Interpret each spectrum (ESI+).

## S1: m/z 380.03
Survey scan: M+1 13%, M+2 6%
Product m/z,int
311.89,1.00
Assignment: Reads as inorganic or metal-containing ion. This scan alone may not settle the call. Estimated probability 0.78. Retention time: 37.8 min. CE 35.

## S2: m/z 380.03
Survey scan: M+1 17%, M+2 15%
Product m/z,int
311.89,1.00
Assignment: Reads as inorganic or metal-containing ion. This scan alone may not settle the call. Estimated probability 0.78. Retention time: 38.1 min. CE 35.

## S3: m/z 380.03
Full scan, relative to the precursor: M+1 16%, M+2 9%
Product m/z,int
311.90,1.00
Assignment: Reads as inorganic or metal-containing ion. This scan alone may not settle the call. Estimated probability 0.78. Retention time: 38.1 min. CE 35.

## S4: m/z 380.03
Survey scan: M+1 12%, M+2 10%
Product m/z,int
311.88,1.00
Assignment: Reads as inorganic or metal-containing ion. This scan alone may not settle the call. Estimated probability 0.78. Retention time: 38.1 min. CE 35.

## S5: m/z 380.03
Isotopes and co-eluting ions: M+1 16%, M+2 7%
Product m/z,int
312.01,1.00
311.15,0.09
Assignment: Reads as inorganic or metal-containing ion. This scan alone may not settle the call. Estimated probability 0.78. Retention time: 38.1 min. CE 35.

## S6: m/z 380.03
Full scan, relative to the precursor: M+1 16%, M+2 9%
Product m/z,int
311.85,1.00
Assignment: Reads as inorganic or metal-containing ion. This scan alone may not settle the call. Estimated probability 0.78. Retention time: 38.2 min. CE 35.

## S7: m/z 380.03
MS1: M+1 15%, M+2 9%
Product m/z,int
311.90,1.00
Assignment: Reads as inorganic or metal-containing ion. This scan alone may not settle the call. Estimated probability 0.78. Retention time: 38.2 min. CE 35.

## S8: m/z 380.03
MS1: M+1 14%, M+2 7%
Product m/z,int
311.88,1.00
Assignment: Reads as inorganic or metal-containing ion. This scan alone may not settle the call. Estimated probability 0.78. Retention time: 38.3 min. CE 35.

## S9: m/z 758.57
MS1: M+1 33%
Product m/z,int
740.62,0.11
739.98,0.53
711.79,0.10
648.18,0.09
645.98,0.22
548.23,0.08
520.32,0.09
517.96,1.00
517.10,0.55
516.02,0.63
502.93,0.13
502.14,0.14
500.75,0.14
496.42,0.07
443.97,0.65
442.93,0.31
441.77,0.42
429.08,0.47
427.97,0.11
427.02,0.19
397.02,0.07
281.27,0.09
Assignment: Best ion formula, uncertain: C42H81NO8P+. Retention time: 38.3 min. CE 35.

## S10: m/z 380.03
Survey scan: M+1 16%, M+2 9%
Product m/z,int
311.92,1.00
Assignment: Reads as inorganic or metal-containing ion. This scan alone may not settle the call. Estimated probability 0.78. Retention time: 38.3 min. CE 35.

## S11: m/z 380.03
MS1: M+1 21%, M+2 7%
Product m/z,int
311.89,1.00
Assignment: Reads as inorganic or metal-containing ion. This scan alone may not settle the call. Estimated probability 0.78. Retention time: 38.4 min. CE 35.

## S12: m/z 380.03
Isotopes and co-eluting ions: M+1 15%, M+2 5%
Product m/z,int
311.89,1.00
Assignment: Reads as inorganic or metal-containing ion. This scan alone may not settle the call. Estimated probability 0.78. Retention time: 38.4 min. CE 35.

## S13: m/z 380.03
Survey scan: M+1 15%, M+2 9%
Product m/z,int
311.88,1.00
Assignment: Reads as inorganic or metal-containing ion. This scan alone may not settle the call. Estimated probability 0.78. Retention time: 38.5 min. CE 35.

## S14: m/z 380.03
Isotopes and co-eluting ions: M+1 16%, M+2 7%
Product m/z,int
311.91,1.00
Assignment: Reads as inorganic or metal-containing ion. Estimated probability 0.80. Retention time: 38.6 min. CE 35.

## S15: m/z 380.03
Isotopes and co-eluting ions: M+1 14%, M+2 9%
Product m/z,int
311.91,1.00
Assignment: Reads as inorganic or metal-containing ion. This scan alone may not settle the call. Estimated probability 0.78. Retention time: 38.7 min. CE 35.

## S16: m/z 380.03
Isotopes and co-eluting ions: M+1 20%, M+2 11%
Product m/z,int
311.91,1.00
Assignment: Reads as inorganic or metal-containing ion. This scan alone may not settle the call. Estimated probability 0.78. Retention time: 38.7 min. CE 35.

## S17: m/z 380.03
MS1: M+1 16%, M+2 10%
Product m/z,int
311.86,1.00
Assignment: Reads as inorganic or metal-containing ion. This scan alone may not settle the call. Estimated probability 0.78. Retention time: 38.7 min. CE 35.

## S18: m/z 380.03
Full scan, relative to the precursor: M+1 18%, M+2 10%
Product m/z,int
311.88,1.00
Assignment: Reads as inorganic or metal-containing ion. This scan alone may not settle the call. Estimated probability 0.78. Retention time: 38.7 min. CE 35.

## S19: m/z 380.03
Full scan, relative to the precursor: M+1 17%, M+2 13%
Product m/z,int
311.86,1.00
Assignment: Reads as inorganic or metal-containing ion. This scan alone may not settle the call. Estimated probability 0.78. Retention time: 38.8 min. CE 35.

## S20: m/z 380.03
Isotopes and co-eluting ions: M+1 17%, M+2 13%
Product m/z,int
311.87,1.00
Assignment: Reads as inorganic or metal-containing ion. This scan alone may not settle the call. Estimated probability 0.78. Retention time: 38.8 min. CE 35.

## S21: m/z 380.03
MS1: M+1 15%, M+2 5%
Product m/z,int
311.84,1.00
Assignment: Reads as inorganic or metal-containing ion. This scan alone may not settle the call. Estimated probability 0.78. Retention time: 38.8 min. CE 35.

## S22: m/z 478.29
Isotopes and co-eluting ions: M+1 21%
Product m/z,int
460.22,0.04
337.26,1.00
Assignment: Best ion formula, uncertain: C23H45NO7P+. Estimated probability 0.65. Retention time: 39.2 min. CE 35.

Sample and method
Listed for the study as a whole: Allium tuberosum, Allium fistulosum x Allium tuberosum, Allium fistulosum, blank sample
Mass spectrometer: LTQ-FT (Thermo Fisher Scientific)
This injection: tissue: leaf; cultivar: Kinumidori; organism: Allium tuberosum
Project: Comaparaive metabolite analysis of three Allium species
